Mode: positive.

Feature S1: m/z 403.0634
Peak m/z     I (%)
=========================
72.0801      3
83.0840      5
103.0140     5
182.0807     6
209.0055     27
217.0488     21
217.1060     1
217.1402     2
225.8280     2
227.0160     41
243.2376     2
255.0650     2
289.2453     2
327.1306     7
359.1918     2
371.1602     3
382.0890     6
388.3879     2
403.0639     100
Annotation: Fragments with one fitting formula: 72.0801 C4H10N+. Ranked ion formulas (unconfirmed): C15H19N2O7S2+ (score 0.09, explains 61%). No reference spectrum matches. Observed at 94 s.

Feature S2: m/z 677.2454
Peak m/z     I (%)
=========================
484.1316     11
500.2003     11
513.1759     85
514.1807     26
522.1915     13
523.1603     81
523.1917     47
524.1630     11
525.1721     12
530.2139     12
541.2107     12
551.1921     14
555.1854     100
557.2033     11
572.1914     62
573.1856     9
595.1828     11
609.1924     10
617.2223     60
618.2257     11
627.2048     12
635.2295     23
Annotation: Precursor loses C2H4O2 to 617.2223. Ranked ion formulas (unconfirmed): C33H41O15+ (score 0.36, explains 100%). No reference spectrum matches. Observed at 94 s.

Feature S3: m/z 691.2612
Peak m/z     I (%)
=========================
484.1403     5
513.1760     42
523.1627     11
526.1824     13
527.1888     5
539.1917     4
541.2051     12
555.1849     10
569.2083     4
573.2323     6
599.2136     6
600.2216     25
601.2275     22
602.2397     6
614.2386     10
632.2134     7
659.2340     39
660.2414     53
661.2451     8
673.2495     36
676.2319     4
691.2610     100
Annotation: Precursor loses H2O to 673.2495, CH4O to 659.2340. Ranked ion formulas (unconfirmed): C35H39N4O11+ (score 0.19, explains 100%). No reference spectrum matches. Observed at 104 s.

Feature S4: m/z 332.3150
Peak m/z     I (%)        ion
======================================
45.0327      8            C2H5O+
56.0483      4            C3H6N+
57.0691      10           C4H9+
74.0592      18           C3H8NO+
86.0601      4            C4H8NO+
88.0749      16           C4H10NO+
104.0714     3            C4H10NO2+
122.0798     13           C4H12NO3+
180.1011     29
182.1155     4
201.0757     4
223.1453     2
229.1552     8
233.0133     9
245.8016     3
248.1072     8
269.1304     5
283.1066     4
284.2927     43           C18H38NO+ loss of CH4O2
291.1573     6
314.3064     4            C19H40NO2+ loss of H2O
332.3153     100          C19H42NO3+ (precursor)
Annotation: Tentative composition C19H42NO3+. Confidence 0.64. Observed at 108 s.

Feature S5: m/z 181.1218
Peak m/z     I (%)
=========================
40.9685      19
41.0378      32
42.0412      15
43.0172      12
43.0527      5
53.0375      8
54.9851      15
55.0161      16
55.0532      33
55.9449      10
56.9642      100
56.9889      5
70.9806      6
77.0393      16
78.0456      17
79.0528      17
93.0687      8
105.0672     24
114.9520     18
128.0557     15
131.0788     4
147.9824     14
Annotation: Ion C11H17O2+, likely [M+H]+ of C11H16O2; structure open. Some main peaks are unassigned, so the spectrum may be mixed. Observed at 115 s.

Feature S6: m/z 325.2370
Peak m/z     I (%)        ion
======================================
81.0695      9            C6H9+
85.0652      8            C5H9O+
93.0697      7            C7H9+
95.0854      6            C7H11+
99.0808      7            C6H11O+
107.0860     8            C8H11+
109.1005     13           C8H13+
121.1012     17           C9H13+
123.1170     13           C9H15+
131.0843     8            C10H11+
135.1174     26           C10H15+
145.1007     7            C11H13+
149.1323     22           C11H17+
159.1158     14           C12H15+
161.1339     6
173.1325     8            C13H17+
177.1267     6            C12H17O+
205.1942     16           C15H25+
215.1792     81           C16H23+
233.1899     100          C16H25O+ loss of C3H8O3
307.2265     9            C19H31O3+ loss of H2O
325.2360     33           C19H33O4+ (precursor)
Annotation: Likely the lipid MG 16:3 (C19H32O4, [M+H]+). Confidence 0.85. Observed at 122 s.

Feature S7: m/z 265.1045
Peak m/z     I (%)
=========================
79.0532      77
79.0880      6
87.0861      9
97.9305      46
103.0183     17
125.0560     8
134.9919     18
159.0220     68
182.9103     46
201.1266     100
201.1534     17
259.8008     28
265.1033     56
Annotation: Tentative composition C12H18NaO5+. A better scan would help confirm this. Observed at 124 s.

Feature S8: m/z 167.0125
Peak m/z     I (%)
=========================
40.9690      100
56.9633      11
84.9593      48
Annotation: Likely inorganic or metal-containing ion. Confidence 0.80. Observed at 125 s.

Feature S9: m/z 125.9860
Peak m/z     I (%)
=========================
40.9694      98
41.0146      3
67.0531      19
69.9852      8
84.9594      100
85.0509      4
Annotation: Likely inorganic or metal-containing ion. A better scan would help confirm this. Confidence 0.77. Observed at 126 s.

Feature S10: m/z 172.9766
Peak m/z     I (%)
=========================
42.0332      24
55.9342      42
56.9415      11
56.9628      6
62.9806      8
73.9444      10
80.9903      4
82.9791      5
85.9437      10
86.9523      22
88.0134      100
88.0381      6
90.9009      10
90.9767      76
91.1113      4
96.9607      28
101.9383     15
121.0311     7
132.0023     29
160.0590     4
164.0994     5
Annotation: Likely inorganic or metal-containing ion. Confidence 0.80. Observed at 128 s.

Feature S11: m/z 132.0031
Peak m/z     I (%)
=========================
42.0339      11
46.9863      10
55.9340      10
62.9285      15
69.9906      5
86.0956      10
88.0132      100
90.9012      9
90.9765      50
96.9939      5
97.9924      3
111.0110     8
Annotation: Likely salt cluster ion: C3H4NO2Na2+. A better scan would help confirm this. Confidence 0.95. Observed at 129 s.

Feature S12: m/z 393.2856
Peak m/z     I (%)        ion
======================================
57.0696      100          C4H9+
125.0703     7            C6H9N2O+
126.0534     6
191.1178     6            C11H15N2O+
208.1429     4            C11H18N3O+
209.1284     28           C11H17N2O2+
218.1284     23           C12H16N3O+
219.1133     7            C12H15N2O2+
275.1756     14           C16H23N2O2+
292.2027     24
293.1867     14           C16H25N2O3+
302.1863     36           C19H26O3+•
376.2587     23           C21H34N3O3+ loss of NH3
Annotation: Likely CC(C)(C)C(=O)Nc1cc(NC(=O)C(C)(C)C)cc(NC(=O)C(C)(C)C)c1 (C21H33N3O3, [M+NH4]+). Confidence 0.71. Observed at 134 s.
Chance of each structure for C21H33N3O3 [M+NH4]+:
  71% CC(C)(C)C(=O)Nc1cc(NC(=O)C(C)(C)C)cc(NC(=O)C(C)(C)C)c1
  4% CC(C)(C)C(=O)Nc1cccc(NC(=O)C(C)(C)C)c1NC(=O)C(C)(C)C
  25% none of these

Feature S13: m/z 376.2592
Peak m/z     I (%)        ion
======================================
41.0379      6            C3H5+
43.0170      3
57.0694      100          C4H9+
84.0441      4
125.0694     14           C6H9N2O+
154.8852     3
174.9692     5
209.1285     16           C11H17N2O2+
218.1249     3
230.9915     6
268.1444     5
275.1750     6            C16H23N2O2+
302.1866     4            C17H24N3O2+ loss of C4H10O
Annotation: Tentatively CC(C)(C)C(=O)Nc1cc(NC(=O)C(C)(C)C)cc(NC(=O)C(C)(C)C)c1 (C21H33N3O3, [M+H]+). Confidence 0.63. Observed at 138 s.
Chance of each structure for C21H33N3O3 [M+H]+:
  63% CC(C)(C)C(=O)Nc1cc(NC(=O)C(C)(C)C)cc(NC(=O)C(C)(C)C)c1
  7% CC(C)CC(=O)Nc1cc(NC(=O)C(C)(C)C)cc(NC(=O)C(C)(C)C)c1
  3% CC(C)(C)C(=O)Nc1cccc(NC(=O)C(C)(C)C)c1NC(=O)C(C)(C)C
  3% CC(C)(C)C(=O)Nc1ccc(NC(=O)C(C)(C)C)c(NC(=O)C(C)(C)C)c1
  24% none of these

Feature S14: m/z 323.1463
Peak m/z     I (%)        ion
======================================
55.0170      100          C3H3O+
55.0388      10
91.0541      52           C7H7+
91.0751      10           C4H11O2+
121.0621     25           C6H10NaO+
174.8762     10
230.9042     36
Annotation: Tentatively 2-[2-(2-prop-2-enoyloxypropoxy)propoxy]propyl prop-2-enoate, C=CC(=O)OCC(C)OCC(C)OCC(C)OC(=O)C=C (C15H24O6, [M+Na]+). Confidence 0.62. Observed at 139 s.
Chance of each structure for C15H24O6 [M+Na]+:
  62% 2-[2-(2-prop-2-enoyloxypropoxy)propoxy]propyl prop-2-enoate, C=CC(=O)OCC(C)OCC(C)OCC(C)OC(=O)C=C
  38% none of these

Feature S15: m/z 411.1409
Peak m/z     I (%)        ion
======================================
111.1131     34
120.0401     14
147.1133     21
187.2248     4
188.8976     10
216.9758     45
227.1281     37           C12H19O4+
287.0770     46
287.1657     4
289.1227     17           C20H17O2+
289.1592     4
290.0682     44
290.1403     3
339.1560     31
365.7501     5
367.1516     100          C20H24NaO5+ loss of CO2
367.3398     10
367.9552     10
371.0584     18
371.1894     4
393.1516     8
Annotation: Tentative composition C21H24NaO7+. Confidence 0.70. Observed at 142 s.

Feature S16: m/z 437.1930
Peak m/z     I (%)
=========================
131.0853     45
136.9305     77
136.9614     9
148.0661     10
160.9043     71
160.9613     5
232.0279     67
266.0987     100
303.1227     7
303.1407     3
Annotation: Tentative composition C24H30NaO6+. A better scan would help confirm this. Some main peaks are unassigned, so the spectrum may be mixed. Observed at 148 s.

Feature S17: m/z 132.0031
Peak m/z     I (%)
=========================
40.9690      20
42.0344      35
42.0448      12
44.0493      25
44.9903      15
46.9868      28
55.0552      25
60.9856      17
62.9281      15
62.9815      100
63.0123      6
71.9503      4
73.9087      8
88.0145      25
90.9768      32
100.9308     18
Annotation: Likely inorganic or metal-containing ion. Confidence 0.80. Observed at 150 s.

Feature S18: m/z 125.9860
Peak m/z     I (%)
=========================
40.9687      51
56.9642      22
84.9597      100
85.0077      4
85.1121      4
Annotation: Likely inorganic or metal-containing ion. Confidence 0.80. Observed at 153 s.

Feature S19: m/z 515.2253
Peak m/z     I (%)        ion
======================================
105.0685     4
111.0416     14           C4H8NaO2+
129.0700     10           C10H9+
141.0690     6            C11H9+
142.0769     53           C11H10+•
157.1004     100          C12H13+
157.1475     3
158.1050     5
171.1179     3
191.0963     3
209.8880     3
217.1248     4
249.0880     11           C15H14NaO2+
345.1429     4
355.1496     4
365.9859     3
Annotation: Ion C26H36NaO9+, likely [M+Na]+ of C26H36O9; structure open. Another ion of the same compound would help confirm this. Confidence 0.77. Observed at 160 s.

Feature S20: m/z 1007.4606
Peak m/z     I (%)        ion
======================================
327.1549     23           C18H24NaO4+
355.1518     9
415.1733     5
515.2226     100
518.2571     3
862.6033     4
963.1402     9
1007.4552    29           C52H72NaO18+ (precursor)
Annotation: Tentative composition C52H72NaO18+. Confidence 0.85. Observed at 163 s.

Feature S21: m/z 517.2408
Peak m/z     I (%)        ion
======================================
83.0092      47           C2H4NaO2+
111.0034     5
111.0422     45           C4H8NaO2+
142.0774     7
157.1003     51           C12H13+
158.1049     7
171.1115     5
179.0837     32
239.1045     5
249.0885     100
251.0969     5
265.1205     5
267.0988     6            C15H16NaO3+
327.1551     19           C18H24NaO4+
335.1147     6
337.1456     4
355.1462     10
499.2091     7
499.3460     6
Annotation: Ion C26H38NaO9+, likely [M+Na]+ of C26H38O9; structure open. Class: Prenol lipids. Another ion of the same compound would help confirm this. Confidence 0.85. Observed at 165 s.

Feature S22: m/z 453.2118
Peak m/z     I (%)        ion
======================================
43.0168      21           C2H3O+
43.0536      100          C3H7+
71.0843      19           C5H11+
81.0712      21
105.0709     38
117.0681     21
121.1006     20           C9H13+
128.0628     21           C10H8+•
131.0480     21           C9H7O+
143.0839     28           C11H11+
145.1001     28           C11H13+
147.0804     52           C10H11O+
153.0705     18           C12H9+
161.0949     99           C11H13O+
162.0679     18           C10H10O2+•
177.0894     23           C11H13O2+
185.0966     21           C13H13O+
189.0912     22           C12H13O2+
198.0667     18           C13H10O2+•
233.0797     19           C13H13O4+
353.0380     21
428.0421     21
Annotation: Tentative composition C23H33O9+. Confidence 0.59. Observed at 167 s.

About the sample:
Organism or sample type: Thapsia garganica
Preparation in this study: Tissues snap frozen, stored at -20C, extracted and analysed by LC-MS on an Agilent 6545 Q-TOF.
Dataset: Thapsia Chemical Defense
